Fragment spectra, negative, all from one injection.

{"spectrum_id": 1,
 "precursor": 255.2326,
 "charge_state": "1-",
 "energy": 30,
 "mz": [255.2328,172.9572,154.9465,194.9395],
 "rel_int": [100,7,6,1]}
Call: Best ion formula, uncertain: C16H31O2-. RT 21.3 min.

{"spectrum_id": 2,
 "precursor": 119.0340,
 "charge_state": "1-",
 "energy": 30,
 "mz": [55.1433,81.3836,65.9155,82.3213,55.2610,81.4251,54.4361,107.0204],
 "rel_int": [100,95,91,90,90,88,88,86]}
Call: Best ion formula, uncertain: C4H7O4-. This ion alone may not settle the call. Much of the strong signal is not assigned to this ion. RT 21.4 min.

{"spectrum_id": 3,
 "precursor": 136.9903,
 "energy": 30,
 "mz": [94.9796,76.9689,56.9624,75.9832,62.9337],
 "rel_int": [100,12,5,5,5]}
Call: Best ion formula, uncertain: C3H5O4S-. This scan alone may not settle the call. RT 21.4 min.
Fragment ions: 76.9689 = CHO2S- loss of C2H4O2; 94.9796 = CH3O3S- loss of C2H2O

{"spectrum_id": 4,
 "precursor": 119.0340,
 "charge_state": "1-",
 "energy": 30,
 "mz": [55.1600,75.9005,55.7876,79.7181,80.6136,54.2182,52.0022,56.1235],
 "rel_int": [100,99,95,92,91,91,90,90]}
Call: Best ion formula, uncertain: C4H7O4-. This ion alone may not settle the call. Much of the strong signal is not assigned to this ion. RT 21.5 min.

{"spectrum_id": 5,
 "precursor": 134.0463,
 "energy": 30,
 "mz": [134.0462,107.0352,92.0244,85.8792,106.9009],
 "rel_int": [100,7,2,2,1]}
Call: Best ion formula, uncertain: C5H4N5-. RT 21.5 min.
Fragment ions: 92.0244 = C4H2N3- loss of CH2N2; 107.0352 = C4H3N4- loss of HCN; 134.0462 = C5H4N5- precursor

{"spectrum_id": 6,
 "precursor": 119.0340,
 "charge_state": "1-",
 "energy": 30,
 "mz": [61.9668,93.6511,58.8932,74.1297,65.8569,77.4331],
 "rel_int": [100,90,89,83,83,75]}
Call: Best ion formula, uncertain: C4H7O4-. This ion alone may not settle the call. Much of the strong signal is not assigned to this ion. RT 21.6 min.

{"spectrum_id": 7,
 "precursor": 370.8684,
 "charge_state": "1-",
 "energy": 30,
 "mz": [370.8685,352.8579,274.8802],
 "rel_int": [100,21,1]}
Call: Likely inorganic or metal-containing ion. This scan alone may not settle the call. RT 21.6 min.

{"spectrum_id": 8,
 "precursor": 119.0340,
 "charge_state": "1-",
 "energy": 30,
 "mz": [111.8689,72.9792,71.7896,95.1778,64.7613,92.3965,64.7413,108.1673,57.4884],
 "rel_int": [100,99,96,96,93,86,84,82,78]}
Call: Best ion formula, uncertain: C4H7O4-. This ion alone may not settle the call. Much of the strong signal is not assigned to this ion. RT 21.6 min.

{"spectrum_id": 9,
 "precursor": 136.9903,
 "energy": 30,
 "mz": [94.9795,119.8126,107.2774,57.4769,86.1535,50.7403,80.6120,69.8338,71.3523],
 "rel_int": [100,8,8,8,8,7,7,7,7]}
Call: Best ion formula, uncertain: C3H5O4S-. This scan alone may not settle the call. RT 21.6 min.
Fragment ions: 94.9795 = CH3O3S- loss of C2H2O

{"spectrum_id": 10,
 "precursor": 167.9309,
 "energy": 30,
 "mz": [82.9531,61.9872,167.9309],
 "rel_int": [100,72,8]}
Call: Likely inorganic or metal-containing ion. This scan alone may not settle the call. RT 21.8 min.

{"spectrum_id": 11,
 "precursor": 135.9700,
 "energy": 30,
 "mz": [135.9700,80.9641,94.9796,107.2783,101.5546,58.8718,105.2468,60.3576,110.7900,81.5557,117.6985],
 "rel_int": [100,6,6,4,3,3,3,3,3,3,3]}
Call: Best ion formula, uncertain: C2H2NO4S-. This scan alone may not settle the call. RT 21.8 min.

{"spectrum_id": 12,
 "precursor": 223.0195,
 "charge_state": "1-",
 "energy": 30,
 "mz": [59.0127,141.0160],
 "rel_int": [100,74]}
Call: Reads as salt cluster ion (C6H9O6Na2-). RT 21.9 min.

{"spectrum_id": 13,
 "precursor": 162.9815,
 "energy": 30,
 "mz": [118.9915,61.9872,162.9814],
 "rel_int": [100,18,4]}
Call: Best ion formula, uncertain: C3F5O2-. RT 22.0 min.
Fragment ions: 118.9915 = C2F5- loss of CO2; 162.9814 = C3F5O2- precursor

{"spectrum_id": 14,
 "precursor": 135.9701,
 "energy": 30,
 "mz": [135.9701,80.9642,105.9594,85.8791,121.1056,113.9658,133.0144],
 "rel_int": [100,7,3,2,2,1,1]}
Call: Likely inorganic or metal-containing ion. RT 22.0 min.

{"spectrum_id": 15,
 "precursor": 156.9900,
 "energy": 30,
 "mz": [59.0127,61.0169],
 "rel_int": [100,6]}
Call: Losses from the precursor: H3PO4 to 59.0127. The spectrum may be mixed. RT 22.1 min.

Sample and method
Organism or sample type: Mus musculus
MS platform: Thermo Q Exactive HF-X Orbitrap
Treatment: fasting 18 h
Extract: acetonitrile/methanol/water 4/4/2
Method: HILIC negative mode
Genotype: hepatic Pptc7 knockout
Material: Liver
Sample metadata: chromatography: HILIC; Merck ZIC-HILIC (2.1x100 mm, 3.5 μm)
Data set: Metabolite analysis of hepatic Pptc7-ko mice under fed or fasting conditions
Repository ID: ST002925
